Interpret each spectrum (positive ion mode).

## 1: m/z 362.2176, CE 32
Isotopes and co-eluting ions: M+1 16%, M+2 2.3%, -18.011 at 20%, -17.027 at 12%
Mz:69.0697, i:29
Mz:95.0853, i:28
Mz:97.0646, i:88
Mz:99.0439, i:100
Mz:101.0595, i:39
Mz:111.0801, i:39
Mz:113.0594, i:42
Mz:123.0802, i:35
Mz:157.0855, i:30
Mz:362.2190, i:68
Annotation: The ion is C17H32NO7+. This scan alone may not settle the call. Estimated probability 0.95. It comes off at 5.8 min.
Peak assignments: 362.2190 C17H32NO7+ (precursor); 157.0855 C8H13O3+; 113.0594 C6H9O2+; 111.0801 C7H11O+; 101.0595 C5H9O2+; 99.0439 C5H7O2+; 97.0646 C6H9O+; 95.0853 C7H11+; 69.0697 C5H9+

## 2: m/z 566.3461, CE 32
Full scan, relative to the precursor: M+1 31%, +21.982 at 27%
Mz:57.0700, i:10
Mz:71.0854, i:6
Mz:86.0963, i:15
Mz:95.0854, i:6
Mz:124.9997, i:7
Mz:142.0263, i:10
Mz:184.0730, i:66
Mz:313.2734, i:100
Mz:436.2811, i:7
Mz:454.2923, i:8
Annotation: Tentatively the lipid PE 22:1;O (C27H52NO9P, [M+H]+). Estimated probability 0.78. It comes off at 5.8 min.
Peak assignments: 454.2923 C21H45NO7P+; 436.2811 C21H43NO6P+; 313.2734 C19H37O3+; 184.0730 C5H15NO4P+; 142.0263 C2H9NO4P+; 124.9997 C2H6O4P+; 95.0854 C7H11+; 86.0963 C5H12N+; 71.0854 C5H11+; 57.0700 C4H9+

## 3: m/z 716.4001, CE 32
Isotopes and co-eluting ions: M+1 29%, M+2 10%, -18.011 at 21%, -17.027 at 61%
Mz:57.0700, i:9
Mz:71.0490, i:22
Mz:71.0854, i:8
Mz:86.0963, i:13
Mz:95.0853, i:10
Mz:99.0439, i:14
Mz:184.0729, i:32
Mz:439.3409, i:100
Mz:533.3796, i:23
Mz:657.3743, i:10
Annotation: Best ion formula, uncertain: C32H63NO14P+. This ion alone may not settle the call. Estimated probability 0.80. It comes off at 5.9 min.
Peak assignments: 439.3409 C26H47O5+; 184.0729 C5H15NO4P+; 99.0439 C5H7O2+; 95.0853 C7H11+; 71.0854 C5H11+; 71.0490 C4H7O+; 57.0700 C4H9+

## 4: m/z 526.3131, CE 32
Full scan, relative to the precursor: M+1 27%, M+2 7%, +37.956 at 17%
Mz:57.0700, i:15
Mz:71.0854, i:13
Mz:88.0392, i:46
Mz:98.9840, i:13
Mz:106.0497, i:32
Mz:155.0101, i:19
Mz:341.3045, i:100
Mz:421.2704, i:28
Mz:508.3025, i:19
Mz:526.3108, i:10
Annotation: Tentatively the lipid LPS 18:0 (C24H48NO9P, [M+H]+). Estimated probability 0.69. It comes off at 5.8 min.
Peak assignments: 526.3108 C24H49NO9P+ (precursor); 508.3025 C24H47NO8P+ (H2O lost); 421.2704 C21H42O6P+; 341.3045 C21H41O3+; 155.0101 C3H8O5P+; 106.0497 C3H8NO3+; 98.9840 H4O4P+; 88.0392 C3H6NO2+; 71.0854 C5H11+; 57.0700 C4H9+

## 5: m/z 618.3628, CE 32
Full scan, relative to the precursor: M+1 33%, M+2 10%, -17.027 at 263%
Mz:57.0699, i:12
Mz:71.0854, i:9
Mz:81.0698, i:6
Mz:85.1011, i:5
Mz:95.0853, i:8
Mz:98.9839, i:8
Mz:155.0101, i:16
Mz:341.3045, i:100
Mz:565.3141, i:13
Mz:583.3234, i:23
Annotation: Probably LPI 18:0, C27H53O12P, as [M+NH4]+. Estimated probability 0.76. It comes off at 5.8 min.
Peak assignments: 583.3234 C27H52O11P+ (H2O + NH3 lost); 565.3141 C27H50O10P+ (2 H2O + NH3 lost); 341.3045 C21H41O3+; 155.0101 C3H8O5P+; 98.9839 H4O4P+; 95.0853 C7H11+; 85.1011 C6H13+; 81.0698 C6H9+; 71.0854 C5H11+; 57.0699 C4H9+

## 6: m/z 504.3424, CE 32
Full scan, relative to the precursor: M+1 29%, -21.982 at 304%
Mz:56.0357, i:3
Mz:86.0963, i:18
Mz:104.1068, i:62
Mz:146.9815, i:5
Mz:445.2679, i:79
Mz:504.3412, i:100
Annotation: Tentatively the lipid LPC O-16:0 (C24H52NO6P, [M+Na]+). Estimated probability 0.64. It comes off at 5.7 min.
Peak assignments: 504.3412 C24H52NNaO6P+ (precursor); 445.2679 C21H43NaO6P+ (C3H9N lost); 146.9815 C2H5NaO4P+; 104.1068 C5H14NO+; 86.0963 C5H12N+

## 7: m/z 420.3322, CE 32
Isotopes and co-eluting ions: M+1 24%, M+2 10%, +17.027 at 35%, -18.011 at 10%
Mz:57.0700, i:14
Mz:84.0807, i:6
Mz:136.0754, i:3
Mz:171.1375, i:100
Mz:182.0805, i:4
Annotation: [M+NH4]+ of C22H42O6, probably Triethylene glycol bis(2-ethylhexanoate), CCCCC(CC)C(=O)OCCOCCOCCOC(=O)C(CC)CCCC. Estimated probability 0.85. It comes off at 5.7 min.
Candidates for C22H42O6 [M+NH4]+, with the chance of each: 0.85 Triethylene glycol bis(2-ethylhexanoate), CCCCC(CC)C(=O)OCCOCCOCCOC(=O)C(CC)CCCC; 0.15 other
Peak assignments: 171.1375 C10H19O2+; 57.0700 C4H9+

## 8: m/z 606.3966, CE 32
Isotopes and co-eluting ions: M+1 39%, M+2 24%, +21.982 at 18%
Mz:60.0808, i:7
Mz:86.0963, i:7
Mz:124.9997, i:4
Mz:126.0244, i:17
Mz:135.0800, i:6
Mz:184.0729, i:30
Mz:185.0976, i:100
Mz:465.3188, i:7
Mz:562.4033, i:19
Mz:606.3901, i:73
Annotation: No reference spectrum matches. No formula scored well. Mass differences fit CO2 to 562.4033. By mass alone: 86.0963 C5H12N+, 60.0808 C3H10N+. It comes off at 5.8 min.

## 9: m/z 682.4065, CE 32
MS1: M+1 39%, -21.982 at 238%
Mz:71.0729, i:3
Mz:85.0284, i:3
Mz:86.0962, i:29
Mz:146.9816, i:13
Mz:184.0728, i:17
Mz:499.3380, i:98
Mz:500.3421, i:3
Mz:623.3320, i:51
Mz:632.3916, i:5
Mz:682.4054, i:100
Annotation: Ion C34H62NNaO9P+, likely [M+Na]+ of C34H62NO9P; structure open. Likely class: Glycerophospholipids. Estimated probability 0.89. It comes off at 5.9 min.
Peak assignments: 682.4054 C34H62NNaO9P+ (precursor); 623.3320 C31H53NaO9P+ (C3H9N lost); 146.9816 C2H5NaO4P+; 86.0962 C5H12N+

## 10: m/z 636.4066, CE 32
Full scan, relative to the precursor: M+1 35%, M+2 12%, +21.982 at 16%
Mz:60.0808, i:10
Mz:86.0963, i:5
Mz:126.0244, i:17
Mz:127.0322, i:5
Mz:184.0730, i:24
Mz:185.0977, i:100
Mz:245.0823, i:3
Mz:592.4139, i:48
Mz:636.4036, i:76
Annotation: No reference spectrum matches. No formula scored well. Mass differences fit CO2 to 592.4139. By mass alone: 86.0963 C5H12N+, 60.0808 C3H10N+. It comes off at 5.8 min.

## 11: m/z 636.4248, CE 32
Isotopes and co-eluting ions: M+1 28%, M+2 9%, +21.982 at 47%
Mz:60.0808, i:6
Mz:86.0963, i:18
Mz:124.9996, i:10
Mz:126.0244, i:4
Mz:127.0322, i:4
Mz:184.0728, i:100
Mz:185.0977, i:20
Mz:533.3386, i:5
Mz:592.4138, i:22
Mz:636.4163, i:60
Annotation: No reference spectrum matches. No formula scored well. By mass alone: 86.0963 C5H12N+, 60.0808 C3H10N+. It comes off at 5.8 min.

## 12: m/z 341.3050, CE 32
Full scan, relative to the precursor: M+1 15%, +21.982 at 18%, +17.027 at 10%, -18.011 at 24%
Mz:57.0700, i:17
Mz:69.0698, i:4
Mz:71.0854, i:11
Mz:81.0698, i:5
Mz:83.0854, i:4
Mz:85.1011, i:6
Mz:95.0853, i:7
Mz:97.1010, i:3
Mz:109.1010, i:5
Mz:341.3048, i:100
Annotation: Probably MG 18:0, C21H42O4, as [M+H-H2O]+. Estimated probability 0.89. It comes off at 5.8 min.
Peak assignments: 341.3048 C21H41O3+ (precursor); 109.1010 C8H13+; 97.1010 C7H13+; 95.0853 C7H11+; 85.1011 C6H13+; 83.0854 C6H11+; 81.0698 C6H9+; 71.0854 C5H11+; 69.0698 C5H9+; 57.0700 C4H9+

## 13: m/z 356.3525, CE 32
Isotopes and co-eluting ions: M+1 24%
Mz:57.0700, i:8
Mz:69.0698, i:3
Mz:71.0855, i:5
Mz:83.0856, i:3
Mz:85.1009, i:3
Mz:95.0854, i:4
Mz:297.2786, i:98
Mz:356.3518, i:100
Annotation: Ion C22H46NO2+, likely [M]+ of C22H46NO2; structure open. Estimated probability 0.88. It comes off at 5.8 min.
Candidates for C22H46NO2 [M]+, with the chance of each: 0.44 2-heptadecanoyloxyethyl(trimethyl)azanium, CCCCCCCCCCCCCCCCC(=O)OCC[N+](C)(C)C; 0.56 other
Peak assignments: 356.3518 C22H46NO2+ (precursor); 297.2786 C19H37O2+ (C3H9N lost); 95.0854 C7H11+; 71.0855 C5H11+; 57.0700 C4H9+

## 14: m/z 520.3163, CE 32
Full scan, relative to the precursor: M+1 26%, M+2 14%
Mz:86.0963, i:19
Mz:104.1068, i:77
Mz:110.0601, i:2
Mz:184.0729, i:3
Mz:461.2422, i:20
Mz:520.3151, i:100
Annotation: Tentatively the lipid LPC O-16:0 (C24H52NO6P, [M+K]+). This ion alone may not settle the call. Estimated probability 0.61. It comes off at 5.7 min.
Peak assignments: 520.3151 C24H52KNO6P+ (precursor); 461.2422 C21H43KO6P+ (C3H9N lost); 104.1068 C5H14NO+; 86.0963 C5H12N+

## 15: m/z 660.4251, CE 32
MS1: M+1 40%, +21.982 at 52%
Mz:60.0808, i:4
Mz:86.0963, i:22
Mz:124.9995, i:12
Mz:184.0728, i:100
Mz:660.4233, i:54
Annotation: Tentatively the lipid PC 26:2;O2 (C34H64NO10P, [M+H-H2O]+). Estimated probability 0.51. It comes off at 5.9 min.
Peak assignments: 660.4233 C34H63NO9P+ (precursor); 184.0728 C5H15NO4P+; 124.9995 C2H6O4P+; 86.0963 C5H12N+; 60.0808 C3H10N+

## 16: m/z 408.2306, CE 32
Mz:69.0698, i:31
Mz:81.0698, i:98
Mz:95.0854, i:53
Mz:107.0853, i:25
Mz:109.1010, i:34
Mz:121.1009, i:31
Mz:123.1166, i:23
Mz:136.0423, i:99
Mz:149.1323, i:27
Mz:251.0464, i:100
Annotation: Ion C22H35NO4P+, likely [M+NH4]+ of C22H31O4P; structure open. Estimated probability 0.78. The spectrum may be mixed. It comes off at 5.9 min.
Candidates for C22H31O4P [M+NH4]+, with the chance of each: 0.10 Isodecyl diphenyl phosphate, CC(C)CCCCCCCOP(=O)(Oc1ccccc1)Oc1ccccc1; 0.90 other
Peak assignments: 251.0464 C12H12O4P+; 149.1323 C11H17+; 109.1010 C8H13+; 107.0853 C8H11+; 95.0854 C7H11+; 81.0698 C6H9+; 69.0698 C5H9+

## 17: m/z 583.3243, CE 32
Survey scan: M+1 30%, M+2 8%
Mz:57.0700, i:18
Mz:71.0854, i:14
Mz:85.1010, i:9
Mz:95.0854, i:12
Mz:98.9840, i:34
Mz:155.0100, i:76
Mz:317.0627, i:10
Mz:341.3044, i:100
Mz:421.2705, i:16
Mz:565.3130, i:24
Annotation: Probably LPI 18:0, C27H53O12P, as [M+H-H2O]+. Estimated probability 0.79. It comes off at 5.8 min.
Peak assignments: 565.3130 C27H50O10P+ (H2O lost); 421.2705 C21H42O6P+; 341.3044 C21H41O3+; 317.0627 C9H18O10P+; 155.0100 C3H8O5P+; 98.9840 H4O4P+; 95.0854 C7H11+; 85.1010 C6H13+; 71.0854 C5H11+; 57.0700 C4H9+

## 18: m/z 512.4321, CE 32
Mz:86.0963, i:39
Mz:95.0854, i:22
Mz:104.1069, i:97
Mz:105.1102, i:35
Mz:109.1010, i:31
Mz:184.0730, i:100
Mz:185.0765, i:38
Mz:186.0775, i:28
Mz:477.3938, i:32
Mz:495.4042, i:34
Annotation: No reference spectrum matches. No formula scored well. Mass differences fit NH3 to 495.4042, H2O + NH3 to 477.3938. By mass alone: 109.1010 C8H13+, 104.1069 C5H14NO+, 95.0854 C7H11+, 86.0963 C5H12N+. Commonly read as 104.1069 (choline), though other structures fit. The spectrum may be mixed. It comes off at 5.9 min.

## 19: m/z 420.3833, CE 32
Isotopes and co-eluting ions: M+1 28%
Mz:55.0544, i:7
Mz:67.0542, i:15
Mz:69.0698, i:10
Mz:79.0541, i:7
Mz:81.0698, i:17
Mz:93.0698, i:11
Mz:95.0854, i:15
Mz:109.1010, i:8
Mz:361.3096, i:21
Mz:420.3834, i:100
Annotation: Ion C27H50NO2+, likely [M]+ of C27H50NO2; structure open. Estimated probability 0.89. It comes off at 5.8 min.
Peak assignments: 420.3834 C27H50NO2+ (precursor); 361.3096 C24H41O2+ (C3H9N lost); 109.1010 C8H13+; 95.0854 C7H11+; 93.0698 C7H9+; 81.0698 C6H9+; 79.0541 C6H7+; 69.0698 C5H9+; 67.0542 C5H7+; 55.0544 C4H7+

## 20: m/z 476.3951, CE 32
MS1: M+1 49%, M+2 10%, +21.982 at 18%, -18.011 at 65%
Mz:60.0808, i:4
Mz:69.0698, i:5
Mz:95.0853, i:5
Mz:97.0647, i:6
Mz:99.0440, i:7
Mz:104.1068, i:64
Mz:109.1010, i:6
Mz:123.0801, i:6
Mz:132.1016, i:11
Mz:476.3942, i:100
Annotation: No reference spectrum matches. Candidate ion formulas, none certain: C26H54NO6+ (100% of fragment height). Under C26H54NO6+: peaks explained: 109.1010 C8H13+, 99.0440 C5H7O2+, 97.0647 C6H9O+, 95.0853 C7H11+, 69.0698 C5H9+. It comes off at 5.8 min.

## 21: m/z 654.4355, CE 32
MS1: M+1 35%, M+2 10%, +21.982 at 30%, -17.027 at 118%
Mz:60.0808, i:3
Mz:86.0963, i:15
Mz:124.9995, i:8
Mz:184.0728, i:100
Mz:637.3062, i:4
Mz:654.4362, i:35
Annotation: Best ion formula, uncertain: C32H65NO10P+. Likely class: Glycerophospholipids. Estimated probability 0.67. It comes off at 5.8 min.
Peak assignments: 654.4362 C32H65NO10P+ (precursor); 184.0728 C5H15NO4P+; 124.9995 C2H6O4P+; 86.0963 C5H12N+

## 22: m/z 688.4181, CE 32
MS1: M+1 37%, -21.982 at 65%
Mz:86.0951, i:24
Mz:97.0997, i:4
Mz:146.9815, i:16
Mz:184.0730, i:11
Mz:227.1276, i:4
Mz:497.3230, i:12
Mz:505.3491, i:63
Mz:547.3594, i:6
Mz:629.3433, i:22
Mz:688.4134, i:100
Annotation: Probably PC 25:1;O2, C33H64NO10P, as [M+Na]+. Estimated probability 0.85. It comes off at 5.7 min.
Peak assignments: 688.4134 C33H64NNaO10P+ (precursor); 629.3433 C30H55NaO10P+ (C3H9N lost); 227.1276 C12H19O4+; 146.9815 C2H5NaO4P+

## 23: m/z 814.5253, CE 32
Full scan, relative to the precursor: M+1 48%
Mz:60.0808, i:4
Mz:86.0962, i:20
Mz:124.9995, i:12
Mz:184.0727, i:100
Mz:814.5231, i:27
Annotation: Best ion formula, uncertain: C43H77NO11P+. Likely class: Glycerophospholipids. Estimated probability 0.68. It comes off at 5.8 min.
Peak assignments: 814.5231 C43H77NO11P+ (precursor); 184.0727 C5H15NO4P+; 124.9995 C2H6O4P+; 86.0962 C5H12N+; 60.0808 C3H10N+

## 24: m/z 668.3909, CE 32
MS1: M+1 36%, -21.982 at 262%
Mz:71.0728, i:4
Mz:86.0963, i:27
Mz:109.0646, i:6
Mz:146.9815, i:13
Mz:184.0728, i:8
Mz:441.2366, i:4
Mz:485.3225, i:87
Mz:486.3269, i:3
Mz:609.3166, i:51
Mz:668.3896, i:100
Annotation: Best ion formula, uncertain: C33H60NNaO9P+. It comes off at 5.7 min.
Peak assignments: 668.3896 C33H60NNaO9P+ (precursor); 609.3166 C30H51NaO9P+ (C3H9N lost); 146.9815 C2H5NaO4P+; 109.0646 C7H9O+; 86.0963 C5H12N+

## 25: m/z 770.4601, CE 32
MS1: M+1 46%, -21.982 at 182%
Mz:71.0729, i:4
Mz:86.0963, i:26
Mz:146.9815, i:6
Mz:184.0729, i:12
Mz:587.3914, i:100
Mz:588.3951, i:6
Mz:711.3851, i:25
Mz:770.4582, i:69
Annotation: Tentatively the lipid PC 30:3;O3 (C38H70NO11P, [M+Na]+). This ion alone may not settle the call. Estimated probability 0.57. It comes off at 5.9 min.
Peak assignments: 770.4582 C38H70NNaO11P+ (precursor); 711.3851 C35H61NaO11P+ (C3H9N lost); 146.9815 C2H5NaO4P+; 86.0963 C5H12N+

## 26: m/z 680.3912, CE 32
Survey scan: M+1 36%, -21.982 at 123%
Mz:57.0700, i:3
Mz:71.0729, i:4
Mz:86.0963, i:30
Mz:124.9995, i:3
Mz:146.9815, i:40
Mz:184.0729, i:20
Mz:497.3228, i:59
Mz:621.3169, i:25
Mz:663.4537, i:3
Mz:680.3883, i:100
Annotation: Tentatively the lipid PC 26:4;O (C34H60NO9P, [M+Na]+). Estimated probability 0.54. It comes off at 5.7 min.
Peak assignments: 680.3883 C34H60NNaO9P+ (precursor); 621.3169 C31H51NaO9P+ (C3H9N lost); 146.9815 C2H5NaO4P+; 86.0963 C5H12N+; 57.0700 C4H9+

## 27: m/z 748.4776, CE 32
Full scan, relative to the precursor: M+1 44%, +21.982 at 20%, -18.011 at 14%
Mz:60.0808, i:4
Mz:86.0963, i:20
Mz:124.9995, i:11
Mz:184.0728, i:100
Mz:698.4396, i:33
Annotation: Tentatively the lipid PC 30:3;O3 (C38H70NO11P, [M+H]+). Estimated probability 0.61. It comes off at 5.9 min.
Peak assignments: 698.4396 C37H65NO9P+ (CH6O2 lost); 184.0728 C5H15NO4P+; 124.9995 C2H6O4P+; 86.0963 C5H12N+; 60.0808 C3H10N+

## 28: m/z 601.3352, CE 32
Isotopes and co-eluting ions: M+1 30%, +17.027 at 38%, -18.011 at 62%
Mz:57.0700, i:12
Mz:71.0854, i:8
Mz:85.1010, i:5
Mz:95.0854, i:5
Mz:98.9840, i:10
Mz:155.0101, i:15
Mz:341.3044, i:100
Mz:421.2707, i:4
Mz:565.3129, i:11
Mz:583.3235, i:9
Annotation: Probably LPI 18:0, C27H53O12P, as [M+H]+. Estimated probability 0.74. It comes off at 5.8 min.
Peak assignments: 583.3235 C27H52O11P+ (H2O lost); 565.3129 C27H50O10P+ (2 H2O lost); 421.2707 C21H42O6P+; 341.3044 C21H41O3+; 155.0101 C3H8O5P+; 98.9840 H4O4P+; 95.0854 C7H11+; 85.1010 C6H13+; 71.0854 C5H11+; 57.0700 C4H9+

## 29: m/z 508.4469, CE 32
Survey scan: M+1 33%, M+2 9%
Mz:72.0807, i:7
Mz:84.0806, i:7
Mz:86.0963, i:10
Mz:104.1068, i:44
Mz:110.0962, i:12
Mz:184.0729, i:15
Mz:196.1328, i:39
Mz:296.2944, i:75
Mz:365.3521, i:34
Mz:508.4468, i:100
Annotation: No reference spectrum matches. Candidate ion formulas, none certain: C30H58N3O3+ (87% of fragment height). By mass alone: 110.0962 C7H12N+, 104.1068 C5H14NO+, 86.0963 C5H12N+, 84.0806 C5H10N+, 72.0807 C4H10N+. Commonly read as 104.1068 (choline), though other structures fit. It comes off at 5.8 min.

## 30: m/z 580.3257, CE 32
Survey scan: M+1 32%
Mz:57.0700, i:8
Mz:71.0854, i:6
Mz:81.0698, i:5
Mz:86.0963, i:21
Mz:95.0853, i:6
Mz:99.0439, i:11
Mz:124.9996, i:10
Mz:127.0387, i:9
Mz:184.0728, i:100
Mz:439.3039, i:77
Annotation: Best ion formula, uncertain: C27H51NO10P+. Likely class: Glycerophospholipids. Estimated probability 0.89. It comes off at 5.7 min.
Peak assignments: 439.3039 C25H43O6+; 184.0728 C5H15NO4P+; 127.0387 C6H7O3+; 124.9996 C2H6O4P+; 99.0439 C5H7O2+; 95.0853 C7H11+; 86.0963 C5H12N+; 81.0698 C6H9+; 71.0854 C5H11+; 57.0700 C4H9+

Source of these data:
Organism: Mus musculus
Acquired on: Thermo Q Exactive HF hybrid Orbitrap
Medium: standard chow diet
Material: liver
Data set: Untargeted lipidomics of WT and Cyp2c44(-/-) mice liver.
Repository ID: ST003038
